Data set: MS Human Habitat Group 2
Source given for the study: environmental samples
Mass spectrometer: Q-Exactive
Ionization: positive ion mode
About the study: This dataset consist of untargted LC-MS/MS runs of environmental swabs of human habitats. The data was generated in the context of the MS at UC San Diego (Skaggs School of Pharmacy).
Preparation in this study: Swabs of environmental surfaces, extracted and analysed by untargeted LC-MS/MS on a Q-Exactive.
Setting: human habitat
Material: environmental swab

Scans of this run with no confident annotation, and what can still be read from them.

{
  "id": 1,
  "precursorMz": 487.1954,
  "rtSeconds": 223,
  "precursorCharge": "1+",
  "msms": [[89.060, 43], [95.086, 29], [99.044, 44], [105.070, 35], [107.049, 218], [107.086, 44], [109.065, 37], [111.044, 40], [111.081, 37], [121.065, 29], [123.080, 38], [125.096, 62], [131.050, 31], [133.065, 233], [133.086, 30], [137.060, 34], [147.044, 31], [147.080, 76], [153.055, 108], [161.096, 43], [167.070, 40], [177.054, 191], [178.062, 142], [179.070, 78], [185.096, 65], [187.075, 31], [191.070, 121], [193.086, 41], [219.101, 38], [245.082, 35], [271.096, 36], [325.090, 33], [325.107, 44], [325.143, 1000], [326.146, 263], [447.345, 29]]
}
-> Neutral losses: C6H10O5 to 325.143. Tentative formulas, best first: C26H31O9+ (92% of fragment height). If C26H31O9+: fragment formulas: 325.143 C20H21O4+, 325.107 C19H17O5+, 193.086 C11H13O3+, 191.070 C11H11O3+, 185.096 C13H13O+, 179.070 C10H11O3+, 177.054 C10H9O3+, 167.070 C9H11O3+, 161.096 C11H13O+, 153.055 C8H9O3+, 147.080 C10H11O+, 133.065 C9H9O+, 125.096 C8H13O+, 107.086 C8H11+, 107.049 C7H7O+, 99.044 C5H7O2+, 89.060 C4H9O2+.

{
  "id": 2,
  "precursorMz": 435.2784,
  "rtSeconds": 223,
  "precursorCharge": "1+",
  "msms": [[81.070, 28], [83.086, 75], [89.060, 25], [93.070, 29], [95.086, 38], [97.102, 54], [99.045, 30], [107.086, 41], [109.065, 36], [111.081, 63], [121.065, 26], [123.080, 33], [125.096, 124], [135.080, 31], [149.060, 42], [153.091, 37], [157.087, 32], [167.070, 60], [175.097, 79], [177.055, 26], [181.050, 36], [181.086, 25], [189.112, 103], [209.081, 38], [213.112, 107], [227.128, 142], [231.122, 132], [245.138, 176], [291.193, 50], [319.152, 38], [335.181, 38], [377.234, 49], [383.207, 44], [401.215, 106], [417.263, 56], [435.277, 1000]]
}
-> Low-mass fragments fit 135.080 C9H11O+, 125.096 C8H13O+, 123.080 C8H11O+, 121.065 C8H9O+, 111.081 C7H11O+, 109.065 C7H9O+, 107.086 C8H11+, 99.045 C5H7O2+, 97.102 C7H13+, 95.086 C7H11+, 93.070 C7H9+, 89.060 C4H9O2+, 83.086 C6H11+, 81.070 C6H9+.

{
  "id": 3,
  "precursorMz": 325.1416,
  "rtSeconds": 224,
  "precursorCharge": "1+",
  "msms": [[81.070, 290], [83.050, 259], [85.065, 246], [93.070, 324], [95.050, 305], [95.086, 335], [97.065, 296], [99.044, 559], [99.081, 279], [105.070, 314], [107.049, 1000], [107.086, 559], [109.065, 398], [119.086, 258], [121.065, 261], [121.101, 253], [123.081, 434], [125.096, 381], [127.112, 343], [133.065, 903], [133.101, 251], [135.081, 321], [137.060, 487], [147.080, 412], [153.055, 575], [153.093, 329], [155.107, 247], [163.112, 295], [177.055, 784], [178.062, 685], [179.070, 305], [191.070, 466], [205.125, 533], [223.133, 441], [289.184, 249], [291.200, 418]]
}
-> Low-mass fragments fit 155.107 C9H15O2+, 153.055 C8H9O3+, 135.081 C9H11O+, 127.112 C8H15O+, 125.096 C8H13O+, 123.081 C8H11O+, 121.101 C9H13+, 121.065 C8H9O+, 119.086 C9H11+, 109.065 C7H9O+, 107.086 C8H11+, 107.049 C7H7O+, 105.070 C8H9+, 99.081 C6H11O+, 99.044 C5H7O2+, 97.065 C6H9O+, 95.086 C7H11+, 95.050 C6H7O+, 93.070 C7H9+, 85.065 C5H9O+, 83.050 C5H7O+, 81.070 C6H9+. Tentative formulas, best first: C13H26O7P+ (86% of fragment height).

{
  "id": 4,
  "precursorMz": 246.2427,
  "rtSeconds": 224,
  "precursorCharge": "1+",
  "msms": [[81.071, 10, "C6H9+"], [85.102, 7, "C6H13+"], [88.076, 52], [93.071, 5, "C7H9+"], [95.050, 11], [95.087, 11], [97.102, 5, "C7H13+"], [102.092, 20], [105.071, 12], [106.051, 13], [106.087, 49], [107.087, 11], [109.066, 11], [109.103, 11], [119.087, 13], [123.082, 9], [124.087, 134], [131.086, 5], [145.103, 10], [149.098, 10], [159.119, 11], [161.098, 12], [172.170, 17, "C10H22NO+ (loss of C4H10O)"], [187.114, 13], [189.091, 17], [190.117, 8], [227.187, 14], [228.188, 12], [228.232, 58, "C14H30NO+ (loss of H2O)"], [229.238, 8], [246.243, 1000, "C14H32NO2+ (precursor)"]]
}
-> Ion formula C14H32NO2+; adduct and structure open.

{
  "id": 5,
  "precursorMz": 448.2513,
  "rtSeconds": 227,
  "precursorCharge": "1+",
  "msms": [[79.055, 89, "C6H7+"], [81.070, 164, "C6H9+"], [83.050, 61, "C5H7O+"], [89.060, 62, "C4H9O2+"], [93.070, 83, "C7H9+"], [95.050, 86, "C6H7O+"], [95.086, 190, "C7H11+"], [97.102, 203, "C7H13+"], [99.044, 104, "C5H7O2+"], [105.070, 75, "C8H9+"], [107.086, 124, "C8H11+"], [109.065, 60, "C7H9O+"], [109.101, 77, "C8H13+"], [119.086, 71, "C9H11+"], [123.081, 528, "C8H11O+"], [125.096, 363, "C8H13O+"], [133.101, 64], [135.080, 85, "C9H11O+"], [139.076, 59, "C8H11O2+"], [141.091, 161, "C8H13O2+"], [149.060, 130, "C9H9O2+"], [149.096, 58, "C10H13O+"], [151.075, 134, "C9H11O2+"], [153.091, 78, "C9H13O2+"], [169.086, 90, "C9H13O3+"], [171.102, 86, "C9H15O3+"], [187.097, 195, "C9H15O4+"], [189.112, 344, "C9H17O4+"], [227.128, 1000, "C12H19O4+"], [228.131, 155], [243.122, 287, "C12H19O5+"], [245.138, 418, "C12H21O5+"], [246.145, 61], [333.168, 65], [413.216, 615, "C21H33O8+ (loss of H2O + NH3)"], [414.220, 202]]
}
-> Best ion formula, uncertain: C21H38NO9+.

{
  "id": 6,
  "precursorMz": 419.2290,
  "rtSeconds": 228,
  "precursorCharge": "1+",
  "msms": [[79.055, 58, "C6H7+"], [81.070, 75, "C6H9+"], [83.086, 553, "C6H11+"], [93.070, 80, "C7H9+"], [95.086, 77, "C7H11+"], [97.102, 389, "C7H13+"], [107.086, 159, "C8H11+"], [109.101, 49, "C8H13+"], [111.081, 383, "C7H11O+"], [123.081, 57, "C8H11O+"], [125.096, 619, "C8H13O+"], [126.099, 60], [129.091, 75, "C7H13O2+"], [135.080, 86, "C9H11O+"], [139.075, 86, "C8H11O2+"], [153.091, 85, "C9H13O2+"], [157.086, 234, "C8H13O3+"], [167.070, 103, "C9H11O3+"], [171.102, 102, "C9H15O3+"], [175.096, 590, "C8H15O4+"], [176.099, 62], [189.112, 582, "C9H17O4+"], [190.115, 67], [213.112, 868, "C11H17O4+"], [214.116, 123], [227.128, 1000, "C12H19O4+"], [228.131, 182], [231.122, 410, "C11H19O5+"], [232.126, 68], [245.138, 471, "C12H21O5+"], [246.141, 83], [330.109, 62], [383.206, 248, "C20H31O7+ (loss of 2 H2O)"], [384.210, 64], [401.217, 679, "C20H33O8+ (loss of H2O)"], [402.220, 191]]
}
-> Best ion formula, uncertain: C20H35O9+.

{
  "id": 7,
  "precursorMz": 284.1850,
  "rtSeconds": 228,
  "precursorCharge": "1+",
  "msms": [[81.070, 388, "C6H9+"], [83.050, 275, "C5H7O+"], [83.086, 247, "C6H11+"], [85.065, 255, "C5H9O+"], [93.070, 313, "C7H9+"], [95.049, 281, "C6H7O+"], [95.086, 620, "C7H11+"], [97.065, 339, "C6H9O+"], [99.044, 317, "C5H7O2+"], [99.081, 258, "C6H11O+"], [105.034, 377, "C7H5O+"], [105.070, 249, "C8H9+"], [107.086, 424, "C8H11+"], [109.065, 442, "C7H9O+"], [109.101, 336, "C8H13+"], [111.081, 289, "C7H11O+"], [119.086, 239, "C9H11+"], [121.065, 439, "C8H9O+"], [121.101, 336, "C9H13+"], [123.081, 371, "C8H11O+"], [125.096, 252, "C8H13O+"], [133.101, 294], [135.117, 221, "C10H15+"], [141.091, 251, "C8H13O2+"], [147.119, 327], [149.096, 226, "C10H13O+"], [151.111, 202, "C10H15O+"], [163.075, 1000], [193.122, 245, "C12H17O2+ (loss of C3H9NO2)"], [197.117, 256, "C11H17O3+ (loss of C4H9NO)"], [207.138, 570, "C13H19O2+ (loss of C2H7NO2)"], [225.091, 408], [249.152, 234], [253.086, 883], [254.090, 226], [267.158, 244, "C15H23O4+ (loss of NH3)"]]
}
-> C15H26NO4+; most likely C15H22O4 as [M+NH4]+. No structure assigned.

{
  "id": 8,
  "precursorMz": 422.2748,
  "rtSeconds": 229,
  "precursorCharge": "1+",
  "msms": [[79.055, 116, "C6H7+"], [81.070, 97, "C6H9+"], [83.050, 45, "C5H7O+"], [83.086, 171, "C6H11+"], [85.065, 29], [93.070, 39], [95.050, 28], [95.086, 35], [97.065, 27], [97.102, 609, "C7H13+"], [98.105, 52], [99.044, 31], [107.086, 220, "C8H11+"], [109.102, 38], [111.081, 33], [123.081, 27], [125.096, 950, "C8H13O+"], [126.100, 110], [135.081, 80, "C9H11O+"], [143.107, 140, "C8H15O2+"], [147.117, 27], [153.091, 113, "C9H13O2+"], [171.102, 146, "C9H15O3+"], [189.112, 935, "C9H17O4+"], [190.115, 111], [199.132, 41, "C11H19O3+"], [217.143, 1000, "C11H21O4+"], [218.147, 147], [227.128, 388, "C12H19O4+"], [228.131, 61], [245.138, 938, "C12H21O5+"], [246.142, 155], [369.227, 231, "C20H33O6+ (loss of 2 H2O + NH3)"], [370.230, 73], [387.238, 758, "C20H35O7+ (loss of H2O + NH3)"], [388.241, 232]]
}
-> Best ion formula, uncertain: C20H40NO8+.

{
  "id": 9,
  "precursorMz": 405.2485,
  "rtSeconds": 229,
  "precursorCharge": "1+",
  "msms": [[79.055, 142, "C6H7+"], [81.070, 135, "C6H9+"], [83.050, 46, "C5H7O+"], [83.086, 199, "C6H11+"], [93.070, 48, "C7H9+"], [95.086, 53, "C7H11+"], [97.102, 772, "C7H13+"], [98.105, 62], [107.086, 271, "C8H11+"], [109.065, 28], [109.101, 39], [111.081, 40], [125.096, 1000, "C8H13O+"], [126.100, 99], [135.080, 86, "C9H11O+"], [137.060, 39], [143.107, 146, "C8H15O2+"], [153.091, 139, "C9H13O2+"], [171.101, 195, "C9H15O3+"], [189.112, 874, "C9H17O4+"], [190.115, 102], [199.133, 48, "C11H19O3+"], [201.112, 29], [213.112, 52, "C11H17O4+"], [217.143, 679, "C11H21O4+"], [218.147, 105], [227.127, 407, "C12H19O4+"], [228.131, 64], [231.121, 33], [245.138, 661, "C12H21O5+"], [246.141, 104], [369.227, 175, "C20H33O6+ (loss of 2 H2O)"], [370.230, 49], [371.205, 91, "C19H31O7+ (loss of CH6O)"], [387.237, 480, "C20H35O7+ (loss of H2O)"], [388.241, 130]]
}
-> Best ion formula, uncertain: C20H37O8+.

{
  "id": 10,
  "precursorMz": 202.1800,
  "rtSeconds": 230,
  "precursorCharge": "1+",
  "msms": [[79.055, 27], [81.070, 426, "C6H9+"], [82.074, 32], [83.087, 60], [91.055, 36], [93.071, 26], [95.050, 27], [95.086, 105, "C7H11+"], [105.034, 45], [105.071, 48, "C8H9+ (loss of C3H15NO2)"], [107.087, 25], [111.082, 24], [119.087, 70], [121.102, 27], [123.118, 163], [125.098, 25], [133.103, 69], [141.127, 479, "C9H17O+ (loss of C2H7NO)"], [142.132, 80], [143.087, 26], [145.101, 134], [147.118, 62], [157.101, 108], [159.118, 32], [161.098, 85], [161.134, 37], [175.076, 147], [175.113, 25], [184.169, 439, "C11H22NO+ (loss of H2O)"], [185.098, 36], [185.120, 23], [185.154, 1000, "C11H21O2+ (loss of NH3)"], [186.157, 136], [192.092, 28], [197.014, 34], [202.180, 639, "C11H24NO2+ (precursor)"]]
}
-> [M+H]+ of C11H23NO2; a weak lead is N-(2-hydroxyethyl)nonanamide, CCCCCCCCC(=O)NCCO or something close to it.
Ranked candidates for C11H23NO2 [M+H]+: N-(2-hydroxyethyl)nonanamide, CCCCCCCCC(=O)NCCO (41%) | 2-aminoethyl nonanoate, CCCCCCCCC(=O)OCCN (5%) | not listed (54%)

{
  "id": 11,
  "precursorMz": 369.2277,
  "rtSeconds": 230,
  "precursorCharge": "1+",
  "msms": [[79.055, 215, "C6H7+"], [81.070, 433, "C6H9+"], [83.050, 143, "C5H7O+"], [83.086, 342, "C6H11+"], [93.070, 251, "C7H9+"], [95.050, 143, "C6H7O+"], [95.086, 428, "C7H11+"], [97.065, 179, "C6H9O+"], [97.102, 656, "C7H13+"], [99.045, 159, "C5H7O2+"], [101.060, 315, "C5H9O2+"], [105.034, 517, "C7H5O+"], [107.086, 466, "C8H11+"], [109.066, 168], [109.102, 234, "C8H13+"], [111.081, 236, "C7H11O+"], [119.086, 220, "C9H11+"], [121.101, 151, "C9H13+"], [123.081, 242, "C8H11O+"], [125.096, 1000, "C8H13O+"], [127.076, 188, "C7H11O2+"], [133.101, 157], [135.082, 182], [143.107, 175, "C8H15O2+"], [149.023, 322, "C8H5O3+"], [149.096, 155, "C10H13O+"], [153.091, 340, "C9H13O2+"], [163.112, 206, "C11H15O+"], [165.091, 206, "C10H13O2+"], [167.106, 184, "C10H15O2+"], [171.104, 180], [179.070, 457, "C10H11O3+"], [189.112, 818, "C9H17O4+"], [209.117, 232, "C12H17O3+"], [227.127, 245, "C12H19O4+"], [369.228, 982, "C20H33O6+ (precursor)"]]
}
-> C20H33O6+; most likely C20H32O6 as [M+H]+. No structure assigned.

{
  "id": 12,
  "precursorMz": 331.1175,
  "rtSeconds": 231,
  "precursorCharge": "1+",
  "msms": [[81.071, 99, "C6H9+"], [85.065, 76, "C5H9O+"], [91.055, 58, "C7H7+"], [93.070, 95, "C7H9+"], [95.086, 109, "C7H11+"], [99.044, 81, "C5H7O2+"], [107.086, 67, "C8H11+"], [109.065, 105, "C7H9O+"], [109.102, 71, "C8H13+"], [121.102, 56, "C9H13+"], [123.081, 102, "C8H11O+"], [125.096, 92, "C8H13O+"], [133.101, 81], [135.081, 62, "C9H11O+"], [137.060, 406, "C8H9O2+"], [149.060, 178, "C9H9O2+"], [151.112, 116, "C10H15O+"], [165.072, 55], [167.070, 447, "C9H11O3+"], [169.122, 100], [175.112, 77, "C12H15O+"], [181.065, 58, "C13H9O+"], [183.080, 90, "C13H11O+"], [191.143, 51], [211.075, 135, "C14H11O2+"], [225.091, 66, "C15H13O2+"], [228.078, 51, "C14H12O3+•"], [233.154, 155], [238.062, 62, "C15H10O3+•"], [239.073, 51], [243.102, 61, "C15H15O3+ (loss of C3H4O3)"], [251.164, 382], [253.089, 52], [271.096, 86, "C16H15O4+ (loss of C2H4O2)"], [288.099, 172, "C16H16O5+•"], [331.117, 1000, "C18H19O6+ (precursor)"]]
}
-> C18H19O6+; most likely C18H18O6 as [M+H]+. No structure assigned.

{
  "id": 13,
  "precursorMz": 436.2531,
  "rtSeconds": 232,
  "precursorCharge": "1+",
  "msms": [[79.056, 61], [81.070, 57, "C6H9+"], [83.086, 332, "C6H11+"], [93.070, 92, "C7H9+"], [95.050, 55, "C6H7O+"], [95.086, 87, "C7H11+"], [97.065, 53, "C6H9O+"], [97.102, 241, "C7H13+"], [99.044, 67, "C5H7O2+"], [107.086, 128, "C8H11+"], [109.065, 75, "C7H9O+"], [109.101, 56, "C8H13+"], [111.081, 229, "C7H11O+"], [121.102, 53, "C9H13+"], [123.082, 67], [125.096, 436, "C8H13O+"], [135.082, 81], [139.075, 73, "C8H11O2+"], [153.091, 81, "C9H13O2+"], [157.086, 167, "C8H13O3+"], [171.104, 95], [175.097, 379, "C8H15O4+"], [183.104, 53], [189.112, 405, "C9H17O4+"], [213.112, 761, "C11H17O4+"], [214.115, 110], [227.128, 880, "C12H19O4+"], [228.131, 147], [231.122, 343, "C11H19O5+"], [232.126, 64], [245.138, 389, "C12H21O5+"], [246.142, 63], [383.206, 259, "C20H31O7+ (loss of 2 H2O + NH3)"], [384.209, 91], [401.217, 1000, "C20H33O8+ (loss of H2O + NH3)"], [402.220, 332]]
}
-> Best ion formula, uncertain: C20H38NO9+.

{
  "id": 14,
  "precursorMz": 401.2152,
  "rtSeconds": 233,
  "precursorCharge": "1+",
  "msms": [[79.055, 202, "C6H7+"], [81.071, 307, "C6H9+"], [83.050, 277, "C5H7O+"], [83.086, 697, "C6H11+"], [85.065, 229, "C5H9O+"], [93.070, 351, "C7H9+"], [95.050, 273, "C6H7O+"], [95.086, 455, "C7H11+"], [97.065, 262, "C6H9O+"], [97.102, 536, "C7H13+"], [99.044, 484, "C5H7O2+"], [101.060, 216, "C5H9O2+"], [107.086, 521, "C8H11+"], [109.065, 335, "C7H9O+"], [109.101, 275, "C8H13+"], [111.081, 504, "C7H11O+"], [119.086, 224, "C9H11+"], [121.101, 260, "C9H13+"], [123.081, 326, "C8H11O+"], [125.096, 1000, "C8H13O+"], [133.103, 194], [135.080, 221, "C9H11O+"], [139.076, 185, "C8H11O2+"], [149.096, 235, "C10H13O+"], [153.091, 242, "C9H13O2+"], [155.106, 199, "C9H15O2+"], [157.088, 227], [167.070, 422, "C9H11O3+"], [167.107, 219, "C10H15O2+"], [175.099, 392], [189.114, 456], [209.120, 242], [213.112, 303, "C11H17O4+"], [227.128, 436, "C12H19O4+"], [315.087, 239], [330.110, 291]]
}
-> C20H33O8+; most likely C20H32O8 as [M+H]+. No structure assigned. This scan alone may not settle the call.
Ranked candidates for C20H32O8 [M+H]+: (AA-BD)2 cylic, O=C1CCCCC(=O)OCCCCOC(=O)CCCCC(=O)OCCCCO1 (36%) | not listed (64%)

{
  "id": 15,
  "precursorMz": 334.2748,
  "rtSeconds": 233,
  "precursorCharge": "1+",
  "msms": [[81.070, 88, "C6H9+"], [83.050, 40, "C5H7O+"], [85.065, 61, "C5H9O+"], [91.055, 440, "C7H7+"], [93.071, 64], [95.086, 89, "C7H11+"], [99.045, 94, "C5H7O2+"], [101.061, 44], [105.070, 51, "C8H9+"], [107.086, 73, "C8H11+"], [109.065, 62, "C7H9O+"], [109.102, 47, "C8H13+"], [111.082, 47], [119.086, 287, "C9H11+"], [121.101, 57, "C9H13+"], [123.081, 71, "C8H11O+"], [125.096, 73, "C8H13O+"], [133.103, 50], [135.081, 41, "C9H11O+"], [137.060, 89, "C8H9O2+"], [138.065, 49], [145.101, 73, "C11H13+"], [147.117, 58, "C11H15+"], [149.096, 52, "C10H13O+"], [151.112, 50, "C10H15O+"], [159.117, 47, "C12H15+"], [163.112, 43, "C11H15O+"], [167.070, 82], [167.109, 62], [168.076, 61], [189.130, 40], [242.211, 208, "C14H28NO2+ (loss of C7H8)"], [243.219, 40], [259.168, 41], [317.216, 58], [334.274, 1000, "C21H36NO2+ (precursor)"]]
}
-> C21H36NO2+; most likely C21H36NO2 as [M]+. No structure assigned.
Ranked candidates for C21H36NO2 [M]+: C[N+](C)(CCCCCCCCCCCC(=O)O)Cc1ccccc1 (in silico) (21%) | not listed (79%)

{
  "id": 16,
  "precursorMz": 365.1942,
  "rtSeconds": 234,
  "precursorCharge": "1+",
  "msms": [[81.070, 511, "C6H9+"], [83.050, 215, "C5H7O+"], [85.065, 221, "C5H9O+"], [89.060, 360, "C4H9O2+"], [91.055, 271, "C7H7+"], [93.070, 305, "C7H9+"], [95.050, 382, "C6H7O+"], [95.086, 569, "C7H11+"], [97.065, 217, "C6H9O+"], [99.045, 547, "C5H7O2+"], [105.070, 217, "C8H9+"], [107.086, 382, "C8H11+"], [109.065, 397, "C7H9O+"], [109.101, 331, "C8H13+"], [111.081, 314, "C7H11O+"], [119.086, 672, "C9H11+"], [121.101, 274, "C9H13+"], [123.042, 353], [123.080, 346, "C8H11O+"], [125.096, 423, "C8H13O+"], [133.101, 223], [135.080, 540, "C9H11O+"], [137.096, 214, "C9H13O+"], [137.132, 486, "C10H17+"], [149.096, 279, "C10H13O+"], [151.111, 229, "C10H15O+"], [153.091, 225, "C9H13O2+"], [155.143, 560, "C10H19O+"], [163.112, 248, "C11H15O+"], [165.091, 292, "C10H13O2+"], [167.070, 388, "C9H11O3+"], [168.074, 247], [249.146, 240], [251.126, 228], [335.090, 228], [365.196, 1000, "C20H29O6+ (precursor)"]]
}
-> Best ion formula, uncertain: C20H29O6+. This scan alone may not settle the call.
